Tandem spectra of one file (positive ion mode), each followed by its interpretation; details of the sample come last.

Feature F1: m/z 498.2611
86.0950 50
145.0289 137 <C9H5O2+>
177.0548 584 <C10H9O3+>
234.0815 72
234.1086 96 <C8H16N3O5+>
251.1405 62 <C16H17N3+•>
300.1226 50 <C17H18NO4+>
304.1586 57
304.2065 47 <C22H26N+>
322.2156 415 <C22H28NO+>
323.2073 45
331.9999 47
348.1885 53
415.2032 47
444.2486 50 <C24H34N3O5+ (loss of C3H2O)>
481.2339 49 <C27H33N2O6+ (loss of NH3)>
482.2269 77 <C26H32N3O6+ (loss of CH4)>
498.2594 999 <precursor>
ID: Likely Di-feruloyl-spermidine, COc1cc(C=CC(=O)NCCCCNCCCNC(=O)C=Cc2ccc(O)c(OC)c2)ccc1O or a close isomer (C27H35N3O6, [M+H]+). Eluted at 2.9 min.
Structure candidates for C27H35N3O6 [M+H]+, most likely first: 32% Di-feruloyl-spermidine, COc1cc(C=CC(=O)NCCCCNCCCNC(=O)C=Cc2ccc(O)c(OC)c2)ccc1O | 25% COc1cc(C=CC(=O)NCCCN(CCCCN)C(=O)C=Cc2ccc(O)c(OC)c2)ccc1O | 7% COc1cc(C=CC(=O)NCCCCN(CCCN)C(=O)C=Cc2ccc(O)c(OC)c2)ccc1O | 36% not listed

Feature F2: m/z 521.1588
77.0608 33
135.9712 28
145.0296 165
161.0079 32
177.0551 999 <C10H9O3+>
178.0594 53
187.0778 29
201.0623 35
265.1518 50
275.1071 26
328.9867 28
345.1138 123 <C19H21O4S+>
346.1000 49
375.9818 28
441.2002 37
451.0992 34
452.2172 33
521.1572 222 <precursor>
ID: Ion C24H29N2O9S+, likely [M+H]+ of C24H28N2O9S; structure open. This scan alone may not settle the call. Eluted at 3.1 min.

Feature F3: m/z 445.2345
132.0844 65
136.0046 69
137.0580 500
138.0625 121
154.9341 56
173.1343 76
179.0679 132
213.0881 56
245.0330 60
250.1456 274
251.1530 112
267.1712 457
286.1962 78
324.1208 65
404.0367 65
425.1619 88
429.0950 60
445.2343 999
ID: Tentative composition C24H33N2O6+. Eluted at 3.1 min.

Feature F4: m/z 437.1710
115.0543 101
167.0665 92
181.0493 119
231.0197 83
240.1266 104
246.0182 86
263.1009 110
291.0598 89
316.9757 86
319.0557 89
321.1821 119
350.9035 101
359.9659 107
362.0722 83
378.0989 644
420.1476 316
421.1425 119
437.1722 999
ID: Tentative composition C24H25N2O6+. This scan alone may not settle the call. Eluted at 3.1 min.

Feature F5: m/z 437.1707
118.0869 36 <C5H12NO2+>
235.0871 36
261.0748 51 <C14H13O5+>
290.0555 44
291.0655 41 <C18H11O4+>
303.1676 36
306.0570 94
318.0520 73 <C19H10O5+•>
349.0711 119 <C20H13O6+ (loss of C4H12N2)>
364.7148 39
367.1137 51
375.2199 54
378.0973 527 <C21H16NO6+ (loss of C3H9N)>
379.0962 76
413.4867 87
420.1456 259
421.1484 133
437.1698 999 <precursor>
ID: Tentative composition C24H25N2O6+. This scan alone may not settle the call. Eluted at 3.2 min.

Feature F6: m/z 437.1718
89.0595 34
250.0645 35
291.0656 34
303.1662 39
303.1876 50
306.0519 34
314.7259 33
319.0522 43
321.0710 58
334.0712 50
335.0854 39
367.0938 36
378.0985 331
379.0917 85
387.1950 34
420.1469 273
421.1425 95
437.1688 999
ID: Tentative composition C24H25N2O6+. This scan alone may not settle the call. Eluted at 3.2 min.

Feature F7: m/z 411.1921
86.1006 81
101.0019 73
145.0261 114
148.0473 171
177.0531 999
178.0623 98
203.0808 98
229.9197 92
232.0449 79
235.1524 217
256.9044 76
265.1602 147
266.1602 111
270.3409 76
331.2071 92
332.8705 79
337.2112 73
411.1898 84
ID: Ion C23H27N2O5+, likely [M+H]+ of C23H26N2O5; structure open. Eluted at 3.3 min.

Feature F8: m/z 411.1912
117.0312 31
145.0289 173 <C9H5O2+>
146.0313 22
147.0444 333 <C9H7O2+>
148.0491 46
149.0615 87
177.0559 999 <C13H7N+•>
178.0600 98
235.1441 373 <C13H19N2O2+>
236.1505 26
261.1244 57
265.0811 23
265.1558 227
266.1610 52
286.9191 26
291.1357 22
359.2545 23
411.1944 427 <precursor>
ID: Ion C23H27N2O5+, likely [M+H]+ of C23H26N2O5; structure open. This scan alone may not settle the call. Eluted at 3.4 min.
Structure candidates for C23H26N2O5 [M+H]+, most likely first: 35% COc1cc(C=CC(=O)NCCCCNC(=O)C=Cc2ccc(O)cc2)ccc1O | 3% Coumaroyl feruloylputrescine, COc1cc(C=CC(=O)N(CCCCN)C(=O)C=Cc2ccc(O)cc2)ccc1O | 62% not listed

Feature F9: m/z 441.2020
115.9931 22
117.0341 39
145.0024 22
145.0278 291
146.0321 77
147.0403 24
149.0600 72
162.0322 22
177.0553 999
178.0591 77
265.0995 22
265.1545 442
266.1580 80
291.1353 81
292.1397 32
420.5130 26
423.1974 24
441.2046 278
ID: The ion is C24H29N2O6+. This scan alone may not settle the call. Eluted at 3.5 min.

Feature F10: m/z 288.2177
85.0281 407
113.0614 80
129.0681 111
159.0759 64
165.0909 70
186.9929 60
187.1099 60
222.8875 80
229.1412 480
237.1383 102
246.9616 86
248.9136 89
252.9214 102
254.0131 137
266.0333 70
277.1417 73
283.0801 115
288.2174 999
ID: Tentative composition C15H30NO4+. Eluted at 3.6 min.

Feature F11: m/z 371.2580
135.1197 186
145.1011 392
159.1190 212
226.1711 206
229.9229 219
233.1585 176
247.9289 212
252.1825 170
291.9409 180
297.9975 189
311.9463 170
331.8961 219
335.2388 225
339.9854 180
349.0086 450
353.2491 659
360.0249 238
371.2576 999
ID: Tentative composition C24H35O3+. Much of the strong signal is not assigned to this ion. Eluted at 3.6 min.

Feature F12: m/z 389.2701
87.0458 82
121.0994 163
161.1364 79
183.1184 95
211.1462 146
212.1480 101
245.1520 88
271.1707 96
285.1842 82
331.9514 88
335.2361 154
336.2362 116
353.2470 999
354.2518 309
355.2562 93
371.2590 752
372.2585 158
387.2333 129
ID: Ion C24H37O4+, likely [M+H]+ of C24H36O4; structure open. Eluted at 3.6 min.

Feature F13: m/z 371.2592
121.0637 72 <C8H9O+>
133.1019 69
157.1037 72
159.1144 81
171.1174 85 <C13H15+>
185.1236 89
197.1332 71
245.1608 77
335.2378 281
338.0041 91
338.9937 89
349.0018 121
353.2479 999 <C24H33O2+ (loss of H2O)>
354.2502 324
355.2647 76
358.0073 76
360.0090 172
371.2570 740 <precursor>
ID: Tentative composition C24H35O3+. Eluted at 3.6 min.

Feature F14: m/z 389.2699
119.0859 109 <C9H11+>
155.0839 158
183.1142 107
185.1340 144
197.1315 130 <C15H17+>
225.1663 125
229.1636 137
235.1473 214
271.1682 105 <C18H23O2+>
291.2086 104
317.2247 163 <C24H29+ (loss of H8O4)>
335.2360 265 <C24H31O+ (loss of 3 H2O)>
353.2472 987 <C24H33O2+ (loss of 2 H2O)>
354.2485 258
371.2588 999 <C24H35O3+ (loss of H2O)>
372.2556 256
387.2391 176
389.2644 226 <precursor>
ID: The ion is C24H37O4+. Likely class: Steroids and steroid derivatives. This scan alone may not settle the call. Eluted at 3.6 min.
Structure candidates, most likely first: 24% 3,12-Diketocholanic acid, CC(CCC(=O)O)C1CCC2C3CCC4CC(=O)CCC4(C)C3CC(=O)C12C as [M+H]+ | 3% 7alpha-hydroxy-3-oxochol-4-en-24-oate, CC(CCC(=O)O)C1CCC2C3C(O)CC4=CC(=O)CCC4(C)C3CCC12C as [M+H]+ | 3% 3beta,7alpha,12alpha-Trihydroxychol-5-en-24-oic Acid, CC(CCC(=O)O)C1CCC2C3C(O)C=C4CC(O)CCC4(C)C3CC(O)C12C as [M+H-H2O]+ | 70% not listed

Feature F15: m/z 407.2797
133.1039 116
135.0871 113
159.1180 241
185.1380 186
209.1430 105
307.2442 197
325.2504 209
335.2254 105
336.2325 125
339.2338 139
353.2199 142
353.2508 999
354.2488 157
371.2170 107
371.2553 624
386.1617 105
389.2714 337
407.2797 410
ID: The ion is C24H39O5+. Eluted at 3.6 min.

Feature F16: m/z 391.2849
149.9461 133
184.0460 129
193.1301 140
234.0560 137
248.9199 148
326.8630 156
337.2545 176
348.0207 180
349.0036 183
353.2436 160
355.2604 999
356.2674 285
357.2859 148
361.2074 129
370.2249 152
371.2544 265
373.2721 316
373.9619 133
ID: The ion is C24H39O4+. Much of the strong signal is not assigned to this ion. Eluted at 3.7 min.

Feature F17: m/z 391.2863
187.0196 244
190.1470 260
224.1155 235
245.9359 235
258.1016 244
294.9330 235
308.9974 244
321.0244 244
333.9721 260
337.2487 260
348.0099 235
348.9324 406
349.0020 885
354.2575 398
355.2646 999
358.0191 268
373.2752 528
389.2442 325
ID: The ion is C24H39O4+. This scan alone may not settle the call. Much of the strong signal is not assigned to this ion. Eluted at 3.7 min.

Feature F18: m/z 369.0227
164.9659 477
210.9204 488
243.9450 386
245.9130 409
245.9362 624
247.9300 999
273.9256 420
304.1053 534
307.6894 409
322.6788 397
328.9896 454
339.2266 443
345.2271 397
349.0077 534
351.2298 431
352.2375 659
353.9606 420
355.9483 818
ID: Likely inorganic or metal-containing ion. Eluted at 3.8 min.

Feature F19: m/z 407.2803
149.1319 134 <C11H17+>
185.1351 137
203.1077 101
231.1761 292
243.1401 110
295.2088 94
307.2419 323 <C23H31+>
325.2554 213
326.2558 108
335.2363 160 <C24H31O+ (loss of H8O4)>
336.2317 106
343.2682 98
353.2477 955 <C24H33O2+ (loss of 3 H2O)>
354.2516 153
371.2547 546
389.2670 999 <C24H37O4+ (loss of H2O)>
390.2754 182 <C24H38O4+•>
407.2774 263 <precursor>
ID: The ion is C24H39O5+. Likely class: Steroids and steroid derivatives. This scan alone may not settle the call. Eluted at 3.8 min.

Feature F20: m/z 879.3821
145.0290 210 <C9H5O2+>
149.0537 121
177.0537 999 <C10H9O3+>
178.0600 145
201.0545 92 <C12H9O3+>
248.1218 164
319.1049 118 <C16H17NO6+•>
323.0917 326
422.1619 145
439.1842 318 <C24H27N2O6+>
440.1917 135 <C21H30NO9+>
573.0844 94
615.2360 159 <C39H35O7+>
622.0325 105
799.1706 94
824.5154 102
875.1820 105
879.3813 482 <precursor>
ID: Tentative composition C48H55N4O12+. This scan alone may not settle the call. Eluted at 3.8 min.

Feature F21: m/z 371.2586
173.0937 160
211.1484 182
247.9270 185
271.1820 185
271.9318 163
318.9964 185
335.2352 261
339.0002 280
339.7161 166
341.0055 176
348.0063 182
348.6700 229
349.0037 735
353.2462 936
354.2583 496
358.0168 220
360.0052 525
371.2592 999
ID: The ion is C24H35O3+. Much of the strong signal is not assigned to this ion. Eluted at 3.9 min.

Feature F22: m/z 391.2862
133.1021 36
147.1178 46
159.1175 72
173.1308 63
181.1247 44
207.1384 64 <C13H19O2+>
213.1636 73 <C16H21+>
259.1683 43 <C17H23O2+>
319.2461 42
337.2525 78 <C24H33O+ (loss of 3 H2O)>
338.2582 33
349.0106 35
355.2634 999 <C24H35O2+ (loss of 2 H2O)>
356.2672 177
357.2660 41
373.2734 305 <C24H37O3+ (loss of H2O)>
374.2752 64
391.2852 79 <precursor>
ID: Likely cholic acid, CC(CCC(=O)O)C1CCC2C3C(O)CC4CC(O)CCC4(C)C3CC(O)C12C or a close isomer (C24H40O5, [M+H-H2O]+). Likely class: Steroids and steroid derivatives. Eluted at 3.9 min.
Structure candidates, most likely first: 36% cholic acid, CC(CCC(=O)O)C1CCC2C3C(O)CC4CC(O)CCC4(C)C3CC(O)C12C as [M+H-H2O]+ | 4% CC(CCC(=O)O)C1CCC2C3CCC4CC(O)CCC4(C)C34OC4CC12C as [M+H]+ | 4% 3beta-Hydroxy-11-oxo-5beta-cholan-24-oic Acid, CC(CCC(=O)O)C1CCC2C3CCC4CC(O)CCC4(C)C3C(=O)CC12C as [M+H]+ | 4% CC(CCC(=O)O)C1CCC2C3C(O)CC4CC(O)CCC4(C)C3C(O)CC12C as [M+H-H2O]+ | 4% 3alpha,12alpha,15alpha-Trihydroxy-5beta-cholan-24-oic Acid, CC(CCC(=O)O)C1CC(O)C2C3CCC4CC(O)CCC4(C)C3CC(O)C12C as [M+H-H2O]+ | 48% not listed

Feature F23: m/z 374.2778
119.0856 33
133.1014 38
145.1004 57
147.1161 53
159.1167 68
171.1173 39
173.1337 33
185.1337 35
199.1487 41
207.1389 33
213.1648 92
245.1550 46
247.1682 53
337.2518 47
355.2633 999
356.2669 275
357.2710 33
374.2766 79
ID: Small ions: 159.1167 C12H15+, 147.1161 C11H15+, 145.1004 C11H13+. Eluted at 3.9 min.

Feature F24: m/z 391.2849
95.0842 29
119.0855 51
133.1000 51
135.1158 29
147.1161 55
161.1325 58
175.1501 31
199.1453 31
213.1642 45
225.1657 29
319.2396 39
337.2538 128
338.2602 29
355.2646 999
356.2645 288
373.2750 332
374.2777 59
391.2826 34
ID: The ion is C24H39O4+. This scan alone may not settle the call. Eluted at 3.9 min.

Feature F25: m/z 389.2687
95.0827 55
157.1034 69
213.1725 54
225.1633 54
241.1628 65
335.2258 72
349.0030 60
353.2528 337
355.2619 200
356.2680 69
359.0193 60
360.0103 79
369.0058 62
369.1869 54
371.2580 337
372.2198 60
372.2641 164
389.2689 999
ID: The ion is C24H37O4+. Eluted at 4.0 min.

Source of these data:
Sample origin: Homo sapiens
Instrument: impact
Preparation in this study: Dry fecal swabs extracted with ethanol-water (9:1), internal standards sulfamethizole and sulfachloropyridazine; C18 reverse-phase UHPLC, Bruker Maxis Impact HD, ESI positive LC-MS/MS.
Material: feces
Extract: ethanol-water (9:1)
Clinical group: healthy
Time: day 2
Method: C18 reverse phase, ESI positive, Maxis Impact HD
Project: Malawi Legume Study
Keywords: Stool, metabolomics
